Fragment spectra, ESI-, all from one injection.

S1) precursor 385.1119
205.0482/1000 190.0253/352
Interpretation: [M-H]- of C17H22O10; a weak lead is Sinapoylhexoside, COc1cc(C=CC(=O)OC2OC(CO)C(O)C(O)C2O)cc(OC)c1O or something close to it. Energy setting: 30.

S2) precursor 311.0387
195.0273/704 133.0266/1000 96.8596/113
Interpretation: The ion is C13H11O9-. A better scan would help confirm this. Much of the strong signal is not assigned to this ion. Energy setting: 30.

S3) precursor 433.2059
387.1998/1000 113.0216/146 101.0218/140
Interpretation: The ion is C20H33O10-. Energy setting: 30.

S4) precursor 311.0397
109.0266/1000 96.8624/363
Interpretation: Ion formula probably C13H11O9-. A better scan would help confirm this. Much of the strong signal is not assigned to this ion. Energy setting: 30.

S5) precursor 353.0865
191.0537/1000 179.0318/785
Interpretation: [M-H]- of C16H18O9, probably Chlorogenic Acid, O=C(C=Cc1ccc(O)c(O)c1)OC1CC(O)(C(=O)O)CC(O)C1O. Energy setting: 30.
Candidates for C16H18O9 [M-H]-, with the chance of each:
- 0.78 Chlorogenic Acid, O=C(C=Cc1ccc(O)c(O)c1)OC1CC(O)(C(=O)O)CC(O)C1O
- 0.06 Cryptochlorogenic acid, O=C(C=Cc1ccc(O)c(O)c1)OC1C(O)CC(O)(C(=O)O)CC1O
- 0.05 1-Caffeoylquinic acid, O=C(C=Cc1ccc(O)c(O)c1)OC1(C(=O)O)CC(O)C(O)C(O)C1
- 0.11 something else

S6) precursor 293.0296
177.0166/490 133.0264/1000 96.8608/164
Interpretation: Likely formula C13H10O8 ([M-H]-, ion C13H9O8-). Much of the strong signal is not assigned to this ion. Energy setting: 30.

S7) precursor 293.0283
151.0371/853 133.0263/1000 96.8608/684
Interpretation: Ion formula probably C13H9O8-. A better scan would help confirm this. Much of the strong signal is not assigned to this ion. Energy setting: 30.

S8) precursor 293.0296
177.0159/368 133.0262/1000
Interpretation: The ion is C13H9O8-. This ion alone may not settle the call. Much of the strong signal is not assigned to this ion. Energy setting: 30.

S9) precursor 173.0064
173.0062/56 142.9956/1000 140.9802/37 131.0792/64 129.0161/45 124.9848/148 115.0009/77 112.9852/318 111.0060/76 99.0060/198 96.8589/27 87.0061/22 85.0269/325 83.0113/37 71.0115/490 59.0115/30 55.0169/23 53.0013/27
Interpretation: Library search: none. Formula: undetermined. Losses from the precursor: CH2O to 142.9956, C2H4O2 to 112.9852, C2H2O3 to 99.0060. Energy setting: 30.

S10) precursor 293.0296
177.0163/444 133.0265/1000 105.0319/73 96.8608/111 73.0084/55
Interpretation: Likely formula C13H10O8 ([M-H]-, ion C13H9O8-). Much of the strong signal is not assigned to this ion. Energy setting: 30.

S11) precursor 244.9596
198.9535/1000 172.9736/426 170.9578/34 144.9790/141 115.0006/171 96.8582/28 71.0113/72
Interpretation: Likely inorganic or metal-containing ion. Energy setting: 30.

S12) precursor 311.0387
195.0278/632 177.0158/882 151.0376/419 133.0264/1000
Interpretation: The ion is C13H11O9-. A better scan would help confirm this. Much of the strong signal is not assigned to this ion. Energy setting: 30.

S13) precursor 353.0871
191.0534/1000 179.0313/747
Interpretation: [M-H]- of C16H18O9, probably Chlorogenic Acid, O=C(C=Cc1ccc(O)c(O)c1)OC1CC(O)(C(=O)O)CC(O)C1O. Energy setting: 30.
Candidates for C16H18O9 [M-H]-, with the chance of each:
- 0.78 Chlorogenic Acid, O=C(C=Cc1ccc(O)c(O)c1)OC1CC(O)(C(=O)O)CC(O)C1O
- 0.06 Cryptochlorogenic acid, O=C(C=Cc1ccc(O)c(O)c1)OC1C(O)CC(O)(C(=O)O)CC1O
- 0.05 1-Caffeoylquinic acid, O=C(C=Cc1ccc(O)c(O)c1)OC1(C(=O)O)CC(O)C(O)C(O)C1
- 0.11 something else

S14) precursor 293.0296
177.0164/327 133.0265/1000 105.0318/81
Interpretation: Likely formula C13H10O8 ([M-H]-, ion C13H9O8-). Much of the strong signal is not assigned to this ion. Energy setting: 30.

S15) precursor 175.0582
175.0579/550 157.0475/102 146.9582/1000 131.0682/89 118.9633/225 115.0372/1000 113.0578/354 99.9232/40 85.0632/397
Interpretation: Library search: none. Formula: undetermined. Losses from the precursor: H2O to 157.0475, C2H4O2 to 115.0372. Energy setting: 30.

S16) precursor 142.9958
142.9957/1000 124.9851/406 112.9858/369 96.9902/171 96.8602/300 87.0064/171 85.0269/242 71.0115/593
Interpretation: Ion formula probably C3H2F3O3-. A better scan would help confirm this. Energy setting: 30.

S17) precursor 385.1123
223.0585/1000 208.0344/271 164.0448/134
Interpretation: Likely formula C17H22O10 ([M-H]-, ion C17H21O10-). Energy setting: 30.
Candidates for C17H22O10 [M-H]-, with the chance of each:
- 0.06 Sinapic acid O-glucoside, COc1cc(C=CC(=O)O)cc(OC)c1OC1OC(CO)C(O)C(O)C1O
- 0.04 Sinapoylhexoside, COc1cc(C=CC(=O)OC2OC(CO)C(O)C(O)C2O)cc(OC)c1O
- 0.90 something else

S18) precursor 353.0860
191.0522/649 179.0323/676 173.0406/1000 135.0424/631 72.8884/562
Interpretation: Ion formula probably C16H17O9-. This spectrum alone may not be enough to confirm it. Much of the strong signal is not assigned to this ion. Energy setting: 30.

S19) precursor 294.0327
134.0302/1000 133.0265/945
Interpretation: The ion is C13H9O8-. The selected precursor is its M+1 isotope peak. Energy setting: 30.

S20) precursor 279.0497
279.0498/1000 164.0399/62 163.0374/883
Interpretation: Likely formula C13H12O7 ([M-H]-, ion C13H11O7-).

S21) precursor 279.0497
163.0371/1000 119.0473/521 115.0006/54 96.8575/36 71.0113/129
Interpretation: Ion formula probably C13H11O7-. A better scan would help confirm this. Much of the strong signal is not assigned to this ion. Energy setting: 30.

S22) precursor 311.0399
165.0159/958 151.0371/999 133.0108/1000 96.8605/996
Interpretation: Ion formula probably C13H11O9-. A better scan would help confirm this. Much of the strong signal is not assigned to this ion. Energy setting: 30.

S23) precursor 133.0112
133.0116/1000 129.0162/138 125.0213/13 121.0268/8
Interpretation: Ion formula probably C8H5S-.

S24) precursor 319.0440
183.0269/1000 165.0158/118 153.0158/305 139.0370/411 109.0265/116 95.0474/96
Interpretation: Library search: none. Tentative formulas, best first: C9H12N4O7P- (100% of fragment height). If right, neutral C9H13N4O7P, [M-H]-. Energy setting: 30.

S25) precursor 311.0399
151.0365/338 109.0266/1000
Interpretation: Ion formula probably C13H11O9-. A better scan would help confirm this. Much of the strong signal is not assigned to this ion. Energy setting: 30.
